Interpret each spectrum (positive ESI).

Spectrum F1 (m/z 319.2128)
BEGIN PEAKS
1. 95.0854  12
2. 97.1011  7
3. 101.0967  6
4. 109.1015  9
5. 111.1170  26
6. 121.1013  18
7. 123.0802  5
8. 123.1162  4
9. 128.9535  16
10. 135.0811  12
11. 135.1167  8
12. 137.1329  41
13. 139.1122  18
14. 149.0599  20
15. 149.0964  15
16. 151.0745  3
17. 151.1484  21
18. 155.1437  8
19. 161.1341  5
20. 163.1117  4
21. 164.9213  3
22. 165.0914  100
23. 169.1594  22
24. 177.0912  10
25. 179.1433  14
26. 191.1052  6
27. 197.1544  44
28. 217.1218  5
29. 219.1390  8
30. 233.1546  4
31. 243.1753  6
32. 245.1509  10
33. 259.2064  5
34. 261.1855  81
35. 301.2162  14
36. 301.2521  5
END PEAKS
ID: Tentative formulas, best first: C17H27N4O2+, score 0.25. By mass alone: 169.1594 C11H21O+, 155.1437 C10H19O+, 151.1484 C11H19+, 139.1122 C9H15O+, 137.1329 C10H17+, 135.1167 C10H15+, 121.1013 C9H13+, 111.1170 C8H15+, 109.1015 C8H13+, 101.0967 C6H13O+, 97.1011 C7H13+, 95.0854 C7H11+. RT 883 s.

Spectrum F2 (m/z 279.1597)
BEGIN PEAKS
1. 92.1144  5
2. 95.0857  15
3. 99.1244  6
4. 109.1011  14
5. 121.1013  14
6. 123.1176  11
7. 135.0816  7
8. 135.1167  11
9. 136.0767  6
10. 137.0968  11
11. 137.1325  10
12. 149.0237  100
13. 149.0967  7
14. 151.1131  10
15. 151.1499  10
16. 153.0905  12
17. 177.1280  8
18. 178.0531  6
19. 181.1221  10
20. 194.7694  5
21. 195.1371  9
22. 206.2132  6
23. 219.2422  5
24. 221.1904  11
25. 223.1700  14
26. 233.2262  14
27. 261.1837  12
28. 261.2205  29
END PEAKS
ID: Ion C16H23O4+, likely [M+H]+ of C16H22O4; structure open. Likely class: Benzene and substituted derivatives. Confidence 0.84. RT 889 s.
Ranked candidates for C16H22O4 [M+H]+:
- Dibutyl phthalate, CCCCOC(=O)c1ccccc1C(=O)OCCCC, p=9%
- Diisobutyl phthalate, CC(C)COC(=O)c1ccccc1C(=O)OCC(C)C, p=3%
- other, p=88%
Peak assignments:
- 95.0857 C7H11+
- 109.1011 C8H13+
- 121.1013 C9H13+
- 123.1176 C9H15+
- 135.0816 C9H11O+
- 135.1167 C10H15+
- 137.0968 C9H13O+
- 137.1325 C10H17+
- 149.0237 C8H5O3+
- 149.0967 C10H13O+
- 153.0905 C9H13O2+
- 177.1280 C12H17O+
- 181.1221 C11H17O2+ (loss of C5H6O2)
- 223.1700 C14H23O2+ (loss of C2O2)

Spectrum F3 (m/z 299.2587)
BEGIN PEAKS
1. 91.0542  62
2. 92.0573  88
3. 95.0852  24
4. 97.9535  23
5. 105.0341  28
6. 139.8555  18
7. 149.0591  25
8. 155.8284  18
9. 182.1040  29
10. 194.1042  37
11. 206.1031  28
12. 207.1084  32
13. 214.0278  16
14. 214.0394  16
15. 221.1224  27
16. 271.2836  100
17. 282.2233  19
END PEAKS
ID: Composition C18H35O3+; not identified further. This scan alone may not settle the call. RT 913 s.

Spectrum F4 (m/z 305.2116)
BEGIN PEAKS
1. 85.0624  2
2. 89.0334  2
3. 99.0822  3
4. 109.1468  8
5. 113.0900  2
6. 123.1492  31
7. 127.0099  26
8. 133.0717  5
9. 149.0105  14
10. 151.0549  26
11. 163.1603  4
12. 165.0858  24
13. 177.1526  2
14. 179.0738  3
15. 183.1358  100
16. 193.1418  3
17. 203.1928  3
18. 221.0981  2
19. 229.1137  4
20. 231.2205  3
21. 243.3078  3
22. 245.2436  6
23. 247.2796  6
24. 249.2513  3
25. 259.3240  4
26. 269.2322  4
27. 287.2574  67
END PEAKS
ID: Composition C19H29O3+; not identified further. This scan alone may not settle the call. Some main peaks are unassigned, so the spectrum may be mixed. RT 941 s.

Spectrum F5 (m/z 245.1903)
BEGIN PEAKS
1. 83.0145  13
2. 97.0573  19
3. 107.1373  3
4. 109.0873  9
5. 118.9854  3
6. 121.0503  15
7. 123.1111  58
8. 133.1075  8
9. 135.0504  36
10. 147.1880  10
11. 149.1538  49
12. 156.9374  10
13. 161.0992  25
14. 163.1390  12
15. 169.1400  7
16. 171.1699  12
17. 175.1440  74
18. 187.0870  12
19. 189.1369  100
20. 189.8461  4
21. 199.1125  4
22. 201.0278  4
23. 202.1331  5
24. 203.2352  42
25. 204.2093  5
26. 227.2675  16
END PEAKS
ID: Composition C17H25O+; not identified further. This scan alone may not settle the call. Some main peaks are unassigned, so the spectrum may be mixed. RT 943 s.

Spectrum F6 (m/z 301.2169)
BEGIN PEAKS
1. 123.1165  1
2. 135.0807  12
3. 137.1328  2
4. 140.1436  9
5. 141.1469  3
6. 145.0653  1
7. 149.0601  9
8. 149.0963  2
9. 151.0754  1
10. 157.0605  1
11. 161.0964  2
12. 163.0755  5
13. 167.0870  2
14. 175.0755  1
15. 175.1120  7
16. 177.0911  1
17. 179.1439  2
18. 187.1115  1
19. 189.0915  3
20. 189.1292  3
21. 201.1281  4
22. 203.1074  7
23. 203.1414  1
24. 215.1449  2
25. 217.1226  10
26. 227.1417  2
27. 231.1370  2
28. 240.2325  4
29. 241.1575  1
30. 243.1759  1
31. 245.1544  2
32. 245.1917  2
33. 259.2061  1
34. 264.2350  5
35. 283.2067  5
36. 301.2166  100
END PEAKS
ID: Ion C20H29O2+, likely [M+H]+ of C20H28O2; structure open. Confidence 0.79. RT 947 s.
Peak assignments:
- 123.1165 C9H15+
- 135.0807 C9H11O+
- 137.1328 C10H17+
- 145.0653 C10H9O+
- 149.0601 C9H9O2+
- 149.0963 C10H13O+
- 151.0754 C9H11O2+
- 161.0964 C11H13O+
- 163.0755 C10H11O2+
- 175.0755 C11H11O2+
- 175.1120 C12H15O+
- 177.0911 C11H13O2+
- 179.1439 C12H19O+
- 187.1115 C13H15O+
- 189.0915 C12H13O2+
- 201.1281 C14H17O+
- 203.1074 C13H15O2+ (loss of C7H14)
- 217.1226 C14H17O2+ (loss of C6H12)
- 245.1544 C16H21O2+ (loss of C4H8)
- 259.2061 C18H27O+ (loss of C2H2O)
- 283.2067 C20H27O+ (loss of H2O)
- 301.2166 C20H29O2+ (precursor)

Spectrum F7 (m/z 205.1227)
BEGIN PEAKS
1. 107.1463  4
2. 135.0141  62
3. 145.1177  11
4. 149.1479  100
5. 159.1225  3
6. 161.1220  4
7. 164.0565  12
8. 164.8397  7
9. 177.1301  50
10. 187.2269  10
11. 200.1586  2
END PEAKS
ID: Composition C13H17O2+; not identified further. This scan alone may not settle the call. Some main peaks are unassigned, so the spectrum may be mixed. RT 957 s.

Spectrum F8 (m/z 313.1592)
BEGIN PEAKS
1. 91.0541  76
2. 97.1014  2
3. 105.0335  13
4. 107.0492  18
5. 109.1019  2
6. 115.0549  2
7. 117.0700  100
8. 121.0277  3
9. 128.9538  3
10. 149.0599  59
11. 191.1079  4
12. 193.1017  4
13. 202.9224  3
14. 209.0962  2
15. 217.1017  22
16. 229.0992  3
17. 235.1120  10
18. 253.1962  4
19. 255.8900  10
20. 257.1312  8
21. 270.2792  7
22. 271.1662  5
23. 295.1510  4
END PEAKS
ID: Ion formula probably C23H21O+. The call may need more than this one scan. Confidence 0.70. RT 960 s.
Ranked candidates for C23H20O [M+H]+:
- 1,3,5-triphenylpent-4-en-1-one, O=C(CC(C=Cc1ccccc1)c1ccccc1)c1ccccc1, p=11%
- other, p=89%
Peak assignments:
- 91.0541 C7H7+
- 105.0335 C7H5O+
- 107.0492 C7H7O+
- 117.0700 C9H9+
- 193.1017 C15H13+
- 217.1017 C17H13+ (loss of C6H8O)
- 235.1120 C17H15O+ (loss of C6H6)

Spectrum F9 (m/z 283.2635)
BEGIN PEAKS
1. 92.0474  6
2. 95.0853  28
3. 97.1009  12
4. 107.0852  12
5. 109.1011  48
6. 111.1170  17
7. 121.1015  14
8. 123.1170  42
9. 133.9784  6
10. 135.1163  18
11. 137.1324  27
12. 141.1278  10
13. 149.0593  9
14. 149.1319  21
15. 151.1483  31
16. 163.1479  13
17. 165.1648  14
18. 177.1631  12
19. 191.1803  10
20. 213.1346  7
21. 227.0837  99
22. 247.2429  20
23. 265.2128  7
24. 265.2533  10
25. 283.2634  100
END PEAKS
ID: Ion C18H35O2+, likely [M+H]+ of C18H34O2; structure open. Confidence 0.75. RT 965 s.
Peak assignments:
- 95.0853 C7H11+
- 97.1009 C7H13+
- 107.0852 C8H11+
- 109.1011 C8H13+
- 111.1170 C8H15+
- 121.1015 C9H13+
- 123.1170 C9H15+
- 135.1163 C10H15+
- 137.1324 C10H17+
- 141.1278 C9H17O+
- 149.1319 C11H17+
- 151.1483 C11H19+
- 165.1648 C12H21+
- 247.2429 C18H31+ (loss of 2 H2O)
- 265.2533 C18H33O+ (loss of H2O)
- 283.2634 C18H35O2+ (precursor)

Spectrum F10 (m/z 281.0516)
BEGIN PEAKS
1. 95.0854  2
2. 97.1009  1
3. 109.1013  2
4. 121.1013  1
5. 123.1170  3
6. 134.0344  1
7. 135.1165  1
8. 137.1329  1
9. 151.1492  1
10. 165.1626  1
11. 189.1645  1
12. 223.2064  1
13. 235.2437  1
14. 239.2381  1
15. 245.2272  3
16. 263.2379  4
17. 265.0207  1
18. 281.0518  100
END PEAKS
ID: Unassigned. RT 974 s.

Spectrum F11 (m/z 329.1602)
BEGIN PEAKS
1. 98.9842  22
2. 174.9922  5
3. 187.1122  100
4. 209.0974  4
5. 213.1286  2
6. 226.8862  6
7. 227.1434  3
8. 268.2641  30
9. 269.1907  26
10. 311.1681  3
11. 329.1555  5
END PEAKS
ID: Ion formula probably C16H25O7+. The call may need more than this one scan. Confidence 0.56. RT 981 s.
Peak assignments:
- 187.1122 C13H15O+

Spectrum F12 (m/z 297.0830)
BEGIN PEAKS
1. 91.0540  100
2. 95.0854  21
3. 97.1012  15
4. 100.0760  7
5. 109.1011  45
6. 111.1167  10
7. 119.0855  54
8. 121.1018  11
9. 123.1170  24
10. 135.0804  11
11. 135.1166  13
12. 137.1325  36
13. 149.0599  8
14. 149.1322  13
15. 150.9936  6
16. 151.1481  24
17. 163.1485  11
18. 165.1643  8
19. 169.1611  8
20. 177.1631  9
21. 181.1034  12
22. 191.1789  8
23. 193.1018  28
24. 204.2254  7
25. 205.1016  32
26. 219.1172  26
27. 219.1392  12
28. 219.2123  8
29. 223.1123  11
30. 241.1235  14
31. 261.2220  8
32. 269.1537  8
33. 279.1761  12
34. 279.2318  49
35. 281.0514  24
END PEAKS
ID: By mass alone: 135.0804 C9H11O+, 119.0855 C9H11+, 100.0760 C5H10NO+, 95.0854 C7H11+, 91.0540 C7H7+. Commonly read as 91.0540 (benzyl or tropylium), though other structures fit. RT 993 s.

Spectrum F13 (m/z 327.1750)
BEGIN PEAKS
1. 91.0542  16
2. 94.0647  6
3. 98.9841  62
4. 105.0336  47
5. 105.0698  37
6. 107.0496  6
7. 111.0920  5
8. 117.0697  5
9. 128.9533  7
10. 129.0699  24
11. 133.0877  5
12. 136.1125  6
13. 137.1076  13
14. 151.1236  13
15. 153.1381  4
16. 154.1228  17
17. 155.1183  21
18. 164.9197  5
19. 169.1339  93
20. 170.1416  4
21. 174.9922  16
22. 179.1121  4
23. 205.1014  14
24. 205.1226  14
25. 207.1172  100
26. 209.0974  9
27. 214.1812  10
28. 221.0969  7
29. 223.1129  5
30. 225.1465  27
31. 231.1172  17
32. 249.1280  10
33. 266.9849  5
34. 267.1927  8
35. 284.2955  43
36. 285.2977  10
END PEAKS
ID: Ion formula probably C24H23O+. RT 1000 s.

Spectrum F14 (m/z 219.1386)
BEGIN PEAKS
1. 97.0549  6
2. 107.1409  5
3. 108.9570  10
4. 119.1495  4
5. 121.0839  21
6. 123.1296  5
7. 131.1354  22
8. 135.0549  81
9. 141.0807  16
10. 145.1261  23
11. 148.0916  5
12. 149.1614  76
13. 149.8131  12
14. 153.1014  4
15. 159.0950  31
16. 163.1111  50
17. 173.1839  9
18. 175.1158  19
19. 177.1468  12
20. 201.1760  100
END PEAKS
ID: Composition C14H19O2+; not identified further. This scan alone may not settle the call. Some main peaks are unassigned, so the spectrum may be mixed. RT 1003 s.

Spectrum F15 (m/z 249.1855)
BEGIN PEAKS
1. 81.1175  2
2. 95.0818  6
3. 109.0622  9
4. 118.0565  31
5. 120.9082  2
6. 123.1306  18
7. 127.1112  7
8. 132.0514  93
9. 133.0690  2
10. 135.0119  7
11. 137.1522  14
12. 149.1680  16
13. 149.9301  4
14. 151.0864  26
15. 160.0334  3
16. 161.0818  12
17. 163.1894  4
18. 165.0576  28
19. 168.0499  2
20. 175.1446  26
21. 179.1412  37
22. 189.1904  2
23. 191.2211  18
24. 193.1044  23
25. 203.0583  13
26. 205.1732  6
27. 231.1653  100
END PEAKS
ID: Composition C16H25O2+; not identified further. This scan alone may not settle the call. Some main peaks are unassigned, so the spectrum may be mixed. RT 1011 s.

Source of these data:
Sample origin: Homo sapiens
Acquired on: LTQ Orbitrap Velos
Material: primary lung fibroblasts
Treatment: icMERS-CoV infection
Method: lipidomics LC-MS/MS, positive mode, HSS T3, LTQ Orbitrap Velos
Time: 24 h
Title: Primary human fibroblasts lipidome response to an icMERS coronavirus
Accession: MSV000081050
